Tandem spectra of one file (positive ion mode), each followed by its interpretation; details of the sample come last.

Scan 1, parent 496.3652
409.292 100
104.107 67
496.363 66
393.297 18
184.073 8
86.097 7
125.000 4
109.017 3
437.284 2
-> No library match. No formula scored well. By mass alone: 104.107 C5H14NO+, 86.097 C5H12N+. Commonly read as 104.107 (choline), though other structures fit. Retention time: 5.2 min.

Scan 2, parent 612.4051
98.096 100 C6H12N+
409.379 81 C25H49N2O2+
594.391 59 C32H56N3O5S+ loss of H2O
116.107 32 C6H14NO+
612.406 32 precursor
81.070 30 C6H9+
512.388 23 C28H54N3O3S+
494.378 22 C28H52N3O2S+
159.113 21 C7H15N2O2+
76.022 17 C2H6NS+
576.382 16 C32H54N3O4S+ loss of 2 H2O
391.368 16 C25H47N2O+
184.080 14 C9H14NOS+
326.117 12
277.253 11 C19H33O+
95.049 10 C6H7O+
318.148 10
133.101 9 C10H13+
79.054 8 C6H7+
81.034 8 C5H5O+
292.129 8 C14H18N3O4+
236.144 8
-> Ion C32H58N3O6S+, likely [M+H]+ of C32H57N3O6S; structure open. Retention time: 5.8 min.

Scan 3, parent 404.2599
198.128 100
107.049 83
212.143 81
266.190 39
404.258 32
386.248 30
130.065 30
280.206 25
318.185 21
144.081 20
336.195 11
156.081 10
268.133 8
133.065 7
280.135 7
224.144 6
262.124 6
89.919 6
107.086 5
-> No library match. Ranked ion formulas (unconfirmed): C27H34NO2+ 0.87. If right, neutral C27H33NO2, [M+H]+. Under C27H34NO2+: fragments: 386.248 C27H32NO+, 336.195 C22H26NO2+, 318.185 C22H24NO+, 280.206 C20H26N+, 268.133 C17H18NO2+, 266.190 C19H24N+, 224.144 C16H18N+, 212.143 C15H18N+, 198.128 C14H16N+, 156.081 C11H10N+, 144.081 C10H10N+, 133.065 C9H9O+, 130.065 C9H8N+, 107.086 C8H11+, 107.049 C7H7O+. Precursor loses H2O to 386.248. Retention time: 6.4 min.

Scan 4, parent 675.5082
276.269 100 C19H34N+
534.488 84 C34H64NO3+
516.477 77 C34H62NO2+
282.243 22 C17H32NO2+
486.466 18 C33H60NO+
264.233 16 C17H30NO+
498.467 10 C34H60NO+
95.086 8 C7H11+
81.070 7 C6H9+
510.310 6
594.657 6
79.054 5 C6H7+
93.070 5 C7H9+
-> Ion C36H72N2O7P+, likely [M+H]+ of C36H71N2O7P; structure open. Likely class: Organic phosphoric acids and derivatives. Retention time: 8.0 min.

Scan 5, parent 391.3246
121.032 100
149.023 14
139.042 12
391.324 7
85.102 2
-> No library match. Ranked ion formulas (unconfirmed): C22H47O3S+ 0.58. If right, neutral C22H46O3S, [M+H]+. Under C22H47O3S+: fragment formulas: 139.042 C4H11O3S+, 121.032 C4H9O2S+. Retention time: 8.2 min.

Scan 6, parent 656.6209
638.608 100 C40H80NO4+ loss of H2O
254.248 70 C16H32NO+
236.237 35 C16H30N+
272.258 29 C16H34NO2+
620.598 20 C40H78NO3+ loss of 2 H2O
282.279 18 C18H36NO+
264.269 9 C18H34N+
242.249 8 C15H32NO+
384.380 7
224.237 6 C15H30N+
374.696 6
459.667 6
548.456 6
95.085 6 C7H11+
249.747 5
83.086 5 C6H11+
237.223 5
111.117 5 C8H15+
-> Probably Cer 40:0;O4, C40H81NO5, as [M+H]+. Retention time: 11.0 min.

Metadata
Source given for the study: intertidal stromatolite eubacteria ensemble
Acquired on: Q Exactive
Preparation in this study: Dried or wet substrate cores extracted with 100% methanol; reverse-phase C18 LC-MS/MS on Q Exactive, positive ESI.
Extract: methanol (100%)
Setting: Lower of pool
Core depth: bottom
Material: stromatolite substrate core
Method: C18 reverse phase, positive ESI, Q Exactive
Time: day 1
Project: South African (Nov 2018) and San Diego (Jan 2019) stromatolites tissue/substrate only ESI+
